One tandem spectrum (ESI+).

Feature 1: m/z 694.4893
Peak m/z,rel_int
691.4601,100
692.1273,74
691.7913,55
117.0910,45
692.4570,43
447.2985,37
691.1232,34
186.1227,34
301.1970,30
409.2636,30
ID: Best ion formula, uncertain: C39H68NO9+. tR 573 s.
